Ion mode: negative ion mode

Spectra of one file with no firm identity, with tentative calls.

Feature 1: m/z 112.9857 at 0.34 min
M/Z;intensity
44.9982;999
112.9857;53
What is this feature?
Tentative composition C2F3O2-. Much of the strong signal is not assigned to this ion.

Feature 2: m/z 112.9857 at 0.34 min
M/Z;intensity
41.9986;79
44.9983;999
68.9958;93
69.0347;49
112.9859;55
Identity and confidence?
Tentative composition C2F3O2-. Much of the strong signal is not assigned to this ion.

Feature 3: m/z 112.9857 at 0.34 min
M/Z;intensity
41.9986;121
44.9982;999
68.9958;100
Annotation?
Tentative composition C2F3O2-. Much of the strong signal is not assigned to this ion.

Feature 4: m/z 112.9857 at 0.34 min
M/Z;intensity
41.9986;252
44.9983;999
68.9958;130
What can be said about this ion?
Tentative composition C2F3O2-. Much of the strong signal is not assigned to this ion.

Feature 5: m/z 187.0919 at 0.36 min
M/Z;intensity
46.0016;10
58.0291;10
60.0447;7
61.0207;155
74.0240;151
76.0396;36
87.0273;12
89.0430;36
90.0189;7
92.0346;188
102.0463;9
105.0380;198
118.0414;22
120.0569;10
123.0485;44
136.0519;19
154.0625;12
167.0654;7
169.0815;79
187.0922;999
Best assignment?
Mass differences fit H2O to 169.0815. No formula scored well. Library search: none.

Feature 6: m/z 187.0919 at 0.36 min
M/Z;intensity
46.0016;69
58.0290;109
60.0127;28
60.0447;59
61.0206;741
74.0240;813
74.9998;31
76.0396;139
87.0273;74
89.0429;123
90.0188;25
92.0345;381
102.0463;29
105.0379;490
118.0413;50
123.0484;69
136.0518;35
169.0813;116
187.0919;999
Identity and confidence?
Mass differences fit H2O to 169.0813. No formula scored well. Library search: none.

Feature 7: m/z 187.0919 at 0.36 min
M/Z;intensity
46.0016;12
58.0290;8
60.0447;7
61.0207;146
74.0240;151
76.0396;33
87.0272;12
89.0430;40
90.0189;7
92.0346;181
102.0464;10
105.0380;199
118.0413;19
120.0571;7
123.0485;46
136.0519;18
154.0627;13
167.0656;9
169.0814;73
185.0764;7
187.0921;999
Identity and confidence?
Mass differences fit H2O to 169.0814. No formula scored well. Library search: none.

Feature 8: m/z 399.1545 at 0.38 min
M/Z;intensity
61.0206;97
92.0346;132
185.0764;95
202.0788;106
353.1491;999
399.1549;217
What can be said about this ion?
Mass differences fit CH2O2 to 353.1491. Ranked ion formulas (unconfirmed): C22H24FN2O2S- 0.20. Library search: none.

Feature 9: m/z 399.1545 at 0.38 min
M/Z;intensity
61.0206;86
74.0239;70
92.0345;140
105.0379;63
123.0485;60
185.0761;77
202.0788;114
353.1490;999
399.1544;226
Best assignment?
Mass differences fit CH2O2 to 353.1490. Ranked ion formulas (unconfirmed): C22H24FN2O2S- 0.10. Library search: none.

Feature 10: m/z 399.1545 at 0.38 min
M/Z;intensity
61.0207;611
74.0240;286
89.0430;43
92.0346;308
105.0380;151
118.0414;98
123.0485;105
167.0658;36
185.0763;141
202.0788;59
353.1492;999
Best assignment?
Mass differences fit CH2O2 to 353.1492. No formula scored well. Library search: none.

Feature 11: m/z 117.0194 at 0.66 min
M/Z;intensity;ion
73.0295;820;C3H5O2-
99.0088;91;C4H3O3-
117.0194;999;C4H5O4- (precursor)
What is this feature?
Likely Succinic acid, O=C(O)CCC(=O)O (C4H6O4, [M-H]-).
Chance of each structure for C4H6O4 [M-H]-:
Succinic acid, O=C(O)CCC(=O)O, p=0.72
other, p=0.28

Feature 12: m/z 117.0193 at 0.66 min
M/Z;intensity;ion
73.0296;837;C3H5O2-
99.0089;99;C4H3O3-
117.0194;999;C4H5O4- (precursor)
Identity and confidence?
Likely Succinic acid, O=C(O)CCC(=O)O (C4H6O4, [M-H]-).
Chance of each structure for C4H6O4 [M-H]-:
Succinic acid, O=C(O)CCC(=O)O, p=0.72
other, p=0.28

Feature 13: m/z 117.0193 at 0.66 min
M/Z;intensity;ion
73.0296;811;C3H5O2-
99.0088;98;C4H3O3-
117.0193;999;C4H5O4- (precursor)
What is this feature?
Likely Succinic acid, O=C(O)CCC(=O)O (C4H6O4, [M-H]-).
Chance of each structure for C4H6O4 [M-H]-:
Succinic acid, O=C(O)CCC(=O)O, p=0.72
other, p=0.28

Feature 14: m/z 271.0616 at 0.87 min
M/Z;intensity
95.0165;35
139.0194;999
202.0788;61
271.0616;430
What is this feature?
Mass differences fit C5H8O4 to 139.0194. Ranked ion formulas (unconfirmed): C15H11O5- 0.28. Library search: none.

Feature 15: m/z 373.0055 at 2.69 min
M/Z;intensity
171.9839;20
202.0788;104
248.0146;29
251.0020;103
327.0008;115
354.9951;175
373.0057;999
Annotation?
Mass differences fit H2O to 354.9951, CH2O2 to 327.0008. Ranked ion formulas (unconfirmed): C17H10ClN2O4S- 0.75. Under C17H10ClN2O4S-: assigned ions: 354.9951 C17H8ClN2O3S-, 327.0008 C16H8ClN2O2S-. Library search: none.
